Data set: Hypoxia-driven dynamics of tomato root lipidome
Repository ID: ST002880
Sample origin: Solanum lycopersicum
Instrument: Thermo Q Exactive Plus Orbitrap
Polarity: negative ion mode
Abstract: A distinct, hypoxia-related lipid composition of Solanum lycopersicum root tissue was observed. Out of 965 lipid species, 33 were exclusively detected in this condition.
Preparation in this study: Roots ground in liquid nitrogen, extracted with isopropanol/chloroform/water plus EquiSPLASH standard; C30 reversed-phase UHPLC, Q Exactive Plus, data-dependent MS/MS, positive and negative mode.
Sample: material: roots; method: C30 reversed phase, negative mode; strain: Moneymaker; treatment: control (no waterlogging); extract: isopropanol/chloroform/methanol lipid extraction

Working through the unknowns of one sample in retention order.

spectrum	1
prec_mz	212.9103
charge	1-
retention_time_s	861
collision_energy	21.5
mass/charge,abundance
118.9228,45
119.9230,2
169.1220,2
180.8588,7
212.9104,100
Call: Likely inorganic or metal-containing ion.

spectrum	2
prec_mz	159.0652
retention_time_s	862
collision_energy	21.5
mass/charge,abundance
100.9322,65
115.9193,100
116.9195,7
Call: Likely inorganic or metal-containing ion. The spectrum may be mixed.

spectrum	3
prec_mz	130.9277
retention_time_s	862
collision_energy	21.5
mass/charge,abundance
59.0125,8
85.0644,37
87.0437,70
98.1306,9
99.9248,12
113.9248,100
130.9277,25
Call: Likely inorganic or metal-containing ion. The spectrum may be mixed.

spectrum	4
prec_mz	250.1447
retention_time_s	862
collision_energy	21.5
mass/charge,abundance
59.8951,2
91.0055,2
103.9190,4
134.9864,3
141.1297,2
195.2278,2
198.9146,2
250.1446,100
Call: Likely inorganic or metal-containing ion. A better scan would help confirm this.

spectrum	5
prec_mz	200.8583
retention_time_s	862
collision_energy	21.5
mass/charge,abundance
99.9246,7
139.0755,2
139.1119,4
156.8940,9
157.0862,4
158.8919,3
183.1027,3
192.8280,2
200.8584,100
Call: Likely inorganic or metal-containing ion. The spectrum may be mixed.

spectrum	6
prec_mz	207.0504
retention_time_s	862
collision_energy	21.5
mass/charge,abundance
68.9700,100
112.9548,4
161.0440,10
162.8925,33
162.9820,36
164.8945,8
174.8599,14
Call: Likely inorganic or metal-containing ion. A better scan would help confirm this. The spectrum may be mixed.

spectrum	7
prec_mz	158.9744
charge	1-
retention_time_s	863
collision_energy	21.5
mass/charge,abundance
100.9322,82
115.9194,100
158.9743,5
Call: Likely inorganic or metal-containing ion.

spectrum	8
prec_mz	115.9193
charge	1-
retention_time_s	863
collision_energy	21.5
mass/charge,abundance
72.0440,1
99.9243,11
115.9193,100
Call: Likely inorganic or metal-containing ion. A better scan would help confirm this.

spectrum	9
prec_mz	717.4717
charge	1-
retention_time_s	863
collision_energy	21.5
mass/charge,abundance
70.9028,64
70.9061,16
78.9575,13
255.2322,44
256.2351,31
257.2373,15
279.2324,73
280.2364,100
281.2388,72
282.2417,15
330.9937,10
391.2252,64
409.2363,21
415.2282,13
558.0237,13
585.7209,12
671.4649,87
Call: Ion formula probably C38H70O10P-. A better scan would help confirm this.

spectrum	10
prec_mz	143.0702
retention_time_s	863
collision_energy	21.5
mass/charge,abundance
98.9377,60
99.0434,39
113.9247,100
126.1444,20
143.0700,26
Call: Likely inorganic or metal-containing ion. A better scan would help confirm this. The spectrum may be mixed.

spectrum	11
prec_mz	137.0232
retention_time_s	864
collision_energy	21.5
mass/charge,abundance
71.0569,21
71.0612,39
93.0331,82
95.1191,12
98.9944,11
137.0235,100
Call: Neutral losses: CO2 to 93.0331.

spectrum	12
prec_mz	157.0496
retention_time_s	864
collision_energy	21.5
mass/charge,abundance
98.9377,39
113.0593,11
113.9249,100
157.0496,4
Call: Likely inorganic or metal-containing ion. The spectrum may be mixed.

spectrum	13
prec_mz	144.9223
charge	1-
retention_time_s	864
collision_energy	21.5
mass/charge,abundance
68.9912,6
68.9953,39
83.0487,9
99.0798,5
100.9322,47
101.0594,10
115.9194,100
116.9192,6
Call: Likely inorganic or metal-containing ion.

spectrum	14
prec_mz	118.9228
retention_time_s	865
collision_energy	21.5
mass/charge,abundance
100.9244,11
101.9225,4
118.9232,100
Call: Likely inorganic or metal-containing ion. A better scan would help confirm this. The spectrum may be mixed.

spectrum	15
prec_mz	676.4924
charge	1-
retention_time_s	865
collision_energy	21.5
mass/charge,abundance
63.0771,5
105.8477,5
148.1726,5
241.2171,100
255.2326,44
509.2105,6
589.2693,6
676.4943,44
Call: Likely the lipid PE 31:0 (C36H72NO8P, [M-H]-).
Fragment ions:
676.4943 = C36H71NO8P- (precursor)
255.2326 = C16H31O2-
241.2171 = C15H29O2-

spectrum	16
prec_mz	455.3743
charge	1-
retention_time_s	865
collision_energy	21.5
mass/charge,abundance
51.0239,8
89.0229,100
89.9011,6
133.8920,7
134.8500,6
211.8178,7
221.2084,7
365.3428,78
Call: Ion formula probably C27H51O5-. Much of the strong signal is not assigned to this ion.

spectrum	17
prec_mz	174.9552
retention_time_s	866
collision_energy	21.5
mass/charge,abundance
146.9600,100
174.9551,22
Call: Likely inorganic or metal-containing ion. A better scan would help confirm this.

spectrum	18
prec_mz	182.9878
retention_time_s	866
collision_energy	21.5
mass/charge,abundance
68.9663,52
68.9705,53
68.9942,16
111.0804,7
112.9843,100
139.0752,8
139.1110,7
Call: Likely inorganic or metal-containing ion.

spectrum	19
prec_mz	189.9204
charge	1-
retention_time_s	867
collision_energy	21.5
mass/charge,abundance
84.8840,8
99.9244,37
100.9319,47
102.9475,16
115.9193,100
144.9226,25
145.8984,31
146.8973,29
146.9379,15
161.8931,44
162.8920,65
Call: Likely inorganic or metal-containing ion.
